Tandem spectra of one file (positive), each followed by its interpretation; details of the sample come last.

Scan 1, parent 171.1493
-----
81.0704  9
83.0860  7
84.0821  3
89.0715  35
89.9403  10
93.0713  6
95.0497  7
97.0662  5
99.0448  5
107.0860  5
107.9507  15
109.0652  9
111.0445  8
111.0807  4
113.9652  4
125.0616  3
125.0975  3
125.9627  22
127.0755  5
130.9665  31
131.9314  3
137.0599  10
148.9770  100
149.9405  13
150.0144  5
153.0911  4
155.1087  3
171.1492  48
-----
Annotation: Ion formula probably C9H19N2O+. This scan alone may not settle the call. Some main peaks are unassigned, so the spectrum may be mixed. RT = 1.3 min

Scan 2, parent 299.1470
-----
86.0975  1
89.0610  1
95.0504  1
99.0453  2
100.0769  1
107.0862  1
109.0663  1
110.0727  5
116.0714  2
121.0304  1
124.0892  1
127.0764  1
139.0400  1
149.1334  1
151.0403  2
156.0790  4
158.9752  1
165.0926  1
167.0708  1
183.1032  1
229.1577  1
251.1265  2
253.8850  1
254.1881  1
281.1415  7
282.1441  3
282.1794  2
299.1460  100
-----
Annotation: Fragments with one fitting formula: 149.1334 C11H17+, 116.0714 C5H10NO2+, 107.0862 C8H11+. RT = 1.3 min

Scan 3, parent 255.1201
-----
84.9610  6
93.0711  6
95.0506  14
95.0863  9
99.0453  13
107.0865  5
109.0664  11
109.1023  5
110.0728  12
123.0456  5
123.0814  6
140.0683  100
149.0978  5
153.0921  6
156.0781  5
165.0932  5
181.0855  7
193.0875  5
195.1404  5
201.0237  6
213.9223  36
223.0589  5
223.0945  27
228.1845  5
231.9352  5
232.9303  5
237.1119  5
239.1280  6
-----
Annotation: Neutral losses: CH4O to 223.0945. Fragments with one fitting formula: 95.0863 C7H11+. RT = 1.4 min

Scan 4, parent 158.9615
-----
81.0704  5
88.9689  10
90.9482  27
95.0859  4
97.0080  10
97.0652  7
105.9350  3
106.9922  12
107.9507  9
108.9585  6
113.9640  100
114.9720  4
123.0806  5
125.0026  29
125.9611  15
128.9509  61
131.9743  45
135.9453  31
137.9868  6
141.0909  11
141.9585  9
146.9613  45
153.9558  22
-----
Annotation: Likely inorganic or metal-containing ion. Confidence 0.80. RT = 1.4 min

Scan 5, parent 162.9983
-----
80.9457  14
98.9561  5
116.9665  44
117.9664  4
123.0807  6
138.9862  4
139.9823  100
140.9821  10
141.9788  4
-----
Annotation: Likely inorganic or metal-containing ion. Confidence 0.80. RT = 1.4 min

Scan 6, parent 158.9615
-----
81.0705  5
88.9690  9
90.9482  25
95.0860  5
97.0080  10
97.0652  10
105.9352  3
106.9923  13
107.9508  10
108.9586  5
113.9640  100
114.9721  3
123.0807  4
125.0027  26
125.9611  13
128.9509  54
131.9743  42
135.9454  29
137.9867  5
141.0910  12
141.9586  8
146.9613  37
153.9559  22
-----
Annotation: Likely inorganic or metal-containing ion. Confidence 0.80. RT = 1.3 min

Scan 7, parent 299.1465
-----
83.0504  2
86.0978  4
89.0603  51 C4H9O2+
95.0502  2
99.0454  3
109.0660  2
110.0718  8
116.0723  4
123.0819  2
133.0860  33 C6H13O3+
139.0393  2 C7H7O3+
156.0785  4
177.1123  10 C8H17O4+
197.0806  3 C10H13O4+
241.1078  2
251.1293  5
254.1899  4
281.1074  2
281.1415  9
282.1420  2
283.1752  32
284.1826  2
299.1462  100 C13H24NaO6+ precursor
-----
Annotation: Likely formula C13H24O6 ([M+Na]+, ion C13H24NaO6+). This scan alone may not settle the call. Confidence 0.87. RT = 1.4 min

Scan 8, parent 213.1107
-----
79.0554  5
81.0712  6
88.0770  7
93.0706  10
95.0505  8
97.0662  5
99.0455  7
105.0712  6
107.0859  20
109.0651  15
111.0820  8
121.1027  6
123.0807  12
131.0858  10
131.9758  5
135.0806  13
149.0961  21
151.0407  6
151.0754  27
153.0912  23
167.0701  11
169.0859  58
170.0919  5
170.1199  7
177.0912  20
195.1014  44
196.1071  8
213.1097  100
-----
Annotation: Ion formula probably C9H18NaO4+. The call may need more than this one scan. RT = 1.4 min

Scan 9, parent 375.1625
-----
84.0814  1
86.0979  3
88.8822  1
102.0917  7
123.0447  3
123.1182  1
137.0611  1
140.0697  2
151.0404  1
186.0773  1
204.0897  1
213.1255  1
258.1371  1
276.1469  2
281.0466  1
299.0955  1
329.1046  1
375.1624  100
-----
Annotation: Fragments with one fitting formula: 123.0447 C7H7O2+, 102.0917 C5H12NO+, 84.0814 C5H10N+. RT = 1.3 min

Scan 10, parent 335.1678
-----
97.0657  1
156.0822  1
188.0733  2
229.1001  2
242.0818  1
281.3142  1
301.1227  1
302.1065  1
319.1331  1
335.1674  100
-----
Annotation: The ion is C13H28NaO8+. This ion alone may not settle the call. RT = 1.3 min

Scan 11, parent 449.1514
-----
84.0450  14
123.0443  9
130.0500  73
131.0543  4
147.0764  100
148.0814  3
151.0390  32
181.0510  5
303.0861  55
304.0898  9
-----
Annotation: Fragments with one fitting formula: 147.0764 C5H11N2O3+, 130.0500 C5H8NO3+, 123.0443 C7H7O2+, 84.0450 C4H6NO+. RT = 1.3 min

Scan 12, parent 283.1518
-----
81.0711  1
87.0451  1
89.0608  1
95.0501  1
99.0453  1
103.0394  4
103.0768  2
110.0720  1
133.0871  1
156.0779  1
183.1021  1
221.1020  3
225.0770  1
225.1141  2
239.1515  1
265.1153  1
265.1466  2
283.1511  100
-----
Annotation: Ion formula probably C13H24NaO5+. This scan alone may not settle the call. RT = 1.3 min

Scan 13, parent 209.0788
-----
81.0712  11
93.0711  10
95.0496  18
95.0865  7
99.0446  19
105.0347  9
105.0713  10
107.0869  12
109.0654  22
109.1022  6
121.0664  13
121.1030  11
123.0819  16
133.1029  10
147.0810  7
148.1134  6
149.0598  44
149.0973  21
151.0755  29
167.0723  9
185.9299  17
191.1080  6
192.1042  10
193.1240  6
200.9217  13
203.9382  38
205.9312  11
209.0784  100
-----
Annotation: Fragments with one fitting formula: 109.0654 C7H9O+, 99.0446 C5H7O2+, 95.0496 C6H7O+. RT = 1.2 min

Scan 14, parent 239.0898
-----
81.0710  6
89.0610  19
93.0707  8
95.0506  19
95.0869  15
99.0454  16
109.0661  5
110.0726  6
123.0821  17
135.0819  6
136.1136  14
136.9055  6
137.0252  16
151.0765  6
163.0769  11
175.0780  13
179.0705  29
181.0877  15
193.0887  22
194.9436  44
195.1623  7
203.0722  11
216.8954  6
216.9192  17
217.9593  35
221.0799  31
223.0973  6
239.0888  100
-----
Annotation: The ion is C10H16NaO5+. This scan alone may not settle the call. RT = 1.3 min

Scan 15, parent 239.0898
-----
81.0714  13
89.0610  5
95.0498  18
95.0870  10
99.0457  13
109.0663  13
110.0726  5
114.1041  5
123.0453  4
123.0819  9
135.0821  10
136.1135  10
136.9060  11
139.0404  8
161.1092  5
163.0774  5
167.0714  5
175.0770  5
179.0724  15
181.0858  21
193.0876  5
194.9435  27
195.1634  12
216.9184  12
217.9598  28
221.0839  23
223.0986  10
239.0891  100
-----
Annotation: Fragments with one fitting formula: 95.0498 C6H7O+. RT = 1.4 min

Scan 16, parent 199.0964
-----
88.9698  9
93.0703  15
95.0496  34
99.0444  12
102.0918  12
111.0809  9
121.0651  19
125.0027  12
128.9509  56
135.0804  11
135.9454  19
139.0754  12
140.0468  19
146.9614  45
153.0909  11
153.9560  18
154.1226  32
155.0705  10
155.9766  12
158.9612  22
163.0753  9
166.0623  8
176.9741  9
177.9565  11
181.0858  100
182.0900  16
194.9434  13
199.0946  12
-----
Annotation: The ion is C10H15O4+. This scan alone may not settle the call. Some main peaks are unassigned, so the spectrum may be mixed. RT = 1.3 min

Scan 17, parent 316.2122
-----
81.0710  4
84.0813  39 C5H10N+
85.0659  4
86.0970  31 C5H12N+
99.0453  4
116.0709  13 C5H10NO2+
121.0291  3
123.0453  3
123.1185  9
128.0723  18
130.0878  20
139.0306  4
139.0408  16
142.0878  4
149.0608  3
159.0653  17 C7H11O4+
159.0756  4
159.0781  4
165.0564  8
176.0942  17
199.1822  6
200.1059  8
203.1060  10 C13H15O2+
214.1467  11
216.1230  81 C10H18NO4+
217.1293  12
300.1947  8
316.2113  100 C16H30NO5+ precursor
-----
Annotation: Likely formula C16H29NO5 ([M+H]+, ion C16H30NO5+). This scan alone may not settle the call. Confidence 0.81. RT = 1.4 min.
Structure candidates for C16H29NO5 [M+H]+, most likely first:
  COC(=O)CCC(=O)OCCN1C(C)(C)CC(O)CC1(C)C: 0.31
  C=C(CC(=O)OC)OOCCN1C(C)(C)CC(O)CC1(C)C: 0.14
  COC(=O)CCC(=O)OCCN1C(C)(C)CCC(O)C1(C)C: 0.03
  other: 0.52

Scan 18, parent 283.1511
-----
85.0659  1
89.0603  4 C4H9O2+
95.0504  1
99.0452  1
109.0661  1
110.0727  2
123.0449  1 C7H7O2+
123.0815  1 C8H11O+
133.0874  1
165.0919  1 C10H13O2+
225.0771  1
225.1107  2 C10H18NaO4+
239.1519  1
243.0347  1
265.1118  1
265.1461  2
283.1511  100 C13H24NaO5+ precursor
-----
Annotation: Ion formula probably C13H24NaO5+. Confidence 0.56. RT = 1.4 min

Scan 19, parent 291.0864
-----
84.0452  8
95.0502  3
95.0618  6
123.0443  52 C7H7O2+
124.0493  6
136.0757  22
139.0390  100 C7H7O3+
140.0427  10
147.0441  19 C9H7O2+
161.0620  5
165.0548  23 C9H9O3+
174.1039  3
182.0813  18
207.0657  10 C11H11O4+
230.1654  7
247.1075  13
248.1789  4
259.1169  3
291.0867  9 C15H15O6+ precursor
-----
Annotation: Tentatively epicatechin, Oc1cc(O)c2c(c1)OC(c1ccc(O)c(O)c1)C(O)C2 (C15H14O6, [M+H]+). Confidence 0.61. RT = 1.3 min.
Structure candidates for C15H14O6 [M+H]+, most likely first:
  epicatechin, Oc1cc(O)c2c(c1)OC(c1ccc(O)c(O)c1)C(O)C2: 0.61
  Oc1cc(O)c(CC2OC2c2ccc(O)c(O)c2)c(O)c1: 0.03
  2-(2,3-dihydroxyphenyl)-3,4-dihydro-2H-chromene-3,5,7-triol, Oc1cc(O)c2c(c1)OC(c1cccc(O)c1O)C(O)C2: 0.03
  other: 0.33

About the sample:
Listed for the study as a whole: Homo sapiens, environmental samples
Mass spectrometer: Orbitrap (Q-Exactive)
Study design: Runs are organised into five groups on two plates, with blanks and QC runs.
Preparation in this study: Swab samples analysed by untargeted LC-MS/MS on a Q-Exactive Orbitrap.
Run details: material: swab
